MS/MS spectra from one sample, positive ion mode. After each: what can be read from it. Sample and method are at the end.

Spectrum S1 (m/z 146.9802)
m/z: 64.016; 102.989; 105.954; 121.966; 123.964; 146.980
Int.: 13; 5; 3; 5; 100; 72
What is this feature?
Likely inorganic or metal-containing ion. CE 10.

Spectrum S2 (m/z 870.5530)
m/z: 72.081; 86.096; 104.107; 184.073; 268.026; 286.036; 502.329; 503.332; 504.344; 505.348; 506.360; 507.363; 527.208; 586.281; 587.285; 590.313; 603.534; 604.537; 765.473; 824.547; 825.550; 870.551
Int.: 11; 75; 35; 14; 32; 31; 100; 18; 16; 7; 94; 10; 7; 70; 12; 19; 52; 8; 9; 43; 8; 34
ion: C4H10N+; C5H12N+; C5H14NO+; C5H15NO4P+; -; -; C26H49NO6P+; -; C26H51NO6P+; -; C26H53NO6P+; -; -; -; -; -; C39H71O4+; -; -; -; -; precursor
Identity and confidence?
Tentative composition C46H81NO12P+. CE 25.

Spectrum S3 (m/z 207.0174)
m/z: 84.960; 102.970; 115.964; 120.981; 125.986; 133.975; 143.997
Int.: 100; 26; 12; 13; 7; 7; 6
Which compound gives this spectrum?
Likely inorganic or metal-containing ion. CE 30.

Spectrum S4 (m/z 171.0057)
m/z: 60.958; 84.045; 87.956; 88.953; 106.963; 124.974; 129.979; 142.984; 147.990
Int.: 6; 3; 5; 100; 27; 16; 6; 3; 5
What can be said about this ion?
Likely inorganic or metal-containing ion. CE 30.

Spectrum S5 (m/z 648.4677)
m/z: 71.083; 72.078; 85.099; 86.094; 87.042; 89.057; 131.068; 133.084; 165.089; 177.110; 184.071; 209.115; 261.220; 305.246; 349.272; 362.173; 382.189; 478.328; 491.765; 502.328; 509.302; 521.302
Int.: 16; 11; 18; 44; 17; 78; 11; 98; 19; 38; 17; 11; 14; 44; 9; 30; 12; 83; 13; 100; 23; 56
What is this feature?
C34H66NO10+; most likely C34H62O10 as [M+NH4]+. No structure assigned. Some main peaks are unassigned, so the spectrum may be mixed. CE 25.

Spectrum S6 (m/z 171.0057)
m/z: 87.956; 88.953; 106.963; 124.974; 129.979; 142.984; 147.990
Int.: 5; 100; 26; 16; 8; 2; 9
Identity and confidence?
Likely inorganic or metal-containing ion. CE 20.

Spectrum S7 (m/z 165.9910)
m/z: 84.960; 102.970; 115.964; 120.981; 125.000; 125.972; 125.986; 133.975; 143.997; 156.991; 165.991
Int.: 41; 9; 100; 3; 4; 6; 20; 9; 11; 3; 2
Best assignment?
Likely inorganic or metal-containing ion. CE 10.

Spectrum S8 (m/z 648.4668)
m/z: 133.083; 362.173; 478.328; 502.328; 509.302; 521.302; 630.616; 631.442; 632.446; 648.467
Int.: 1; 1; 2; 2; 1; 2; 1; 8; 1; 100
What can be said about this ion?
Tentative composition C34H66NO10+. A better scan would help confirm this. CE 10.

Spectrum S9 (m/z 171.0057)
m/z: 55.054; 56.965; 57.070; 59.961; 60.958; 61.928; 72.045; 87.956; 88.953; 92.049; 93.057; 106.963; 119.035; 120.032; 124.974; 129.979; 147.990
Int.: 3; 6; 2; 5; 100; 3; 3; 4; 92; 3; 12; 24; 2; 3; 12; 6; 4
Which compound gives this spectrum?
Likely inorganic or metal-containing ion. CE 50.

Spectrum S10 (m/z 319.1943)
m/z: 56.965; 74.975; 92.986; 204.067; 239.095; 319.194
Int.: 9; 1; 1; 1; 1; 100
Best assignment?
Reads as calcium adduct ion (CaC18H31O2+). A better scan would help confirm this. CE 30.

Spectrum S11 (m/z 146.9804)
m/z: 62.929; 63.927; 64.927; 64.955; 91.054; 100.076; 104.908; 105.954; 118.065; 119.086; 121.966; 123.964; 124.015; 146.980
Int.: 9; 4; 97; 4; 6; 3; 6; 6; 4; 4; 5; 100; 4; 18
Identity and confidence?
Likely inorganic or metal-containing ion. CE 30.

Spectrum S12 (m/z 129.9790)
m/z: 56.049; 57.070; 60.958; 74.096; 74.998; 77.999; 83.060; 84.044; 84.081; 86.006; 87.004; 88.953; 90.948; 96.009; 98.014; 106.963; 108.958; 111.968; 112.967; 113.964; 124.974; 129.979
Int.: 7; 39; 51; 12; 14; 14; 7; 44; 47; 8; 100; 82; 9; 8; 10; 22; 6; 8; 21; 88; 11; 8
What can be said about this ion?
Reads as nickel adduct ion (NiC3H6NO+). A better scan would help confirm this. CE 30.

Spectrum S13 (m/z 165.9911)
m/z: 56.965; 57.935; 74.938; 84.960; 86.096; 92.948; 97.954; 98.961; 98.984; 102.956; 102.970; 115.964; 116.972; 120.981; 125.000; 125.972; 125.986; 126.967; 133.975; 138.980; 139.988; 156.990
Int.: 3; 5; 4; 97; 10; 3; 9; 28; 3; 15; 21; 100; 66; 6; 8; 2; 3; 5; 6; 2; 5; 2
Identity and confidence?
Likely inorganic or metal-containing ion. CE 25.

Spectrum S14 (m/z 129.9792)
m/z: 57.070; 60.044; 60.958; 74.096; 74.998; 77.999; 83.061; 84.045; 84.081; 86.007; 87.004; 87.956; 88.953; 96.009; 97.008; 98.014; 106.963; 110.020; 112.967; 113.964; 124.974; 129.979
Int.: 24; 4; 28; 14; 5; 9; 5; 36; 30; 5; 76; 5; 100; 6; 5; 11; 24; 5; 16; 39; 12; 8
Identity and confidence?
Reads as nickel adduct ion (NiC3H6NO+). A better scan would help confirm this. CE 25.

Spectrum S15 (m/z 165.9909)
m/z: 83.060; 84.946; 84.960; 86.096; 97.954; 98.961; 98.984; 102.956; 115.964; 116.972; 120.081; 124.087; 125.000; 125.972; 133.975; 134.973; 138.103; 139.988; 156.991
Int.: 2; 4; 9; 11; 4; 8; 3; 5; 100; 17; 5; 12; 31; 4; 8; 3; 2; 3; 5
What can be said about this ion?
Likely inorganic or metal-containing ion. CE 20.

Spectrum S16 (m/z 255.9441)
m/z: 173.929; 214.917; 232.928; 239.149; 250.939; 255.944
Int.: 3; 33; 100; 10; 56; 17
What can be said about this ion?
Likely inorganic or metal-containing ion. A better scan would help confirm this. CE 10.

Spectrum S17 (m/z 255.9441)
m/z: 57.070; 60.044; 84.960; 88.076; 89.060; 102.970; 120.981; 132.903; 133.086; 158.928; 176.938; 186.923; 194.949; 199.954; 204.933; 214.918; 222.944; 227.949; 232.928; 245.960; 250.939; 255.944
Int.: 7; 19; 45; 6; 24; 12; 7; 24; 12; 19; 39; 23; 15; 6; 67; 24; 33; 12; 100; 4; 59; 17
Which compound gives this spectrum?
Likely inorganic or metal-containing ion. CE 25.

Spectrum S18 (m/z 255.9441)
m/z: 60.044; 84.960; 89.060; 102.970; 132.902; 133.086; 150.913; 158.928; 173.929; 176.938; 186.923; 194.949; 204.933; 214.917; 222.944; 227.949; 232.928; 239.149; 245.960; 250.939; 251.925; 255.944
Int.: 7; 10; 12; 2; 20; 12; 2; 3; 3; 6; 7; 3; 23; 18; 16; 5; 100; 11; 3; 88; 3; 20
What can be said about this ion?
Likely inorganic or metal-containing ion. CE 20.

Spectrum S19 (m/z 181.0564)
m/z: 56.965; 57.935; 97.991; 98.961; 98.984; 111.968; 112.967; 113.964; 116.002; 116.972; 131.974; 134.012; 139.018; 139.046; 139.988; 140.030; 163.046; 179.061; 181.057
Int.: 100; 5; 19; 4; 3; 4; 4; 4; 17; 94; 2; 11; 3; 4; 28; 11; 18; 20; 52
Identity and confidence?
Reads as calcium adduct ion (CaC8H13O2+). CE 25.

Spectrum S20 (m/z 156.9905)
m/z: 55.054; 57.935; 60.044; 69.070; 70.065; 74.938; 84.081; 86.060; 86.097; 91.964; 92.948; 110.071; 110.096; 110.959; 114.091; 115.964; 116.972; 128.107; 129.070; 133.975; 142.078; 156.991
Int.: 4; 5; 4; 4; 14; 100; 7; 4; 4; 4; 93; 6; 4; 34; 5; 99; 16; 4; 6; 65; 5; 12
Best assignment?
Likely inorganic or metal-containing ion. CE 30.

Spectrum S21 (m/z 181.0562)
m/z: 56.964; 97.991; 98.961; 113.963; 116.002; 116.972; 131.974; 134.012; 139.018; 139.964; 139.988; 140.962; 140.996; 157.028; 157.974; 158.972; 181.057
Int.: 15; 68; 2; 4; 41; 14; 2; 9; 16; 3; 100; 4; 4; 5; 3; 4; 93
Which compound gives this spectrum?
Reads as calcium adduct ion (CaC8H13O2+). CE 10.

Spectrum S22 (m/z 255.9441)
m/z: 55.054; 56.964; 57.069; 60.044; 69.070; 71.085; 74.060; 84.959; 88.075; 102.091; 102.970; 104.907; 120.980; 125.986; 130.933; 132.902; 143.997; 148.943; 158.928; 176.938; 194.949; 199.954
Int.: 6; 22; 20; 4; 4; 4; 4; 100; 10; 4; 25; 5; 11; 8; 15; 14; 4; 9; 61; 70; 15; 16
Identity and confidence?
Likely inorganic or metal-containing ion. CE 50.

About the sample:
Study organism: Homo sapiens
Study: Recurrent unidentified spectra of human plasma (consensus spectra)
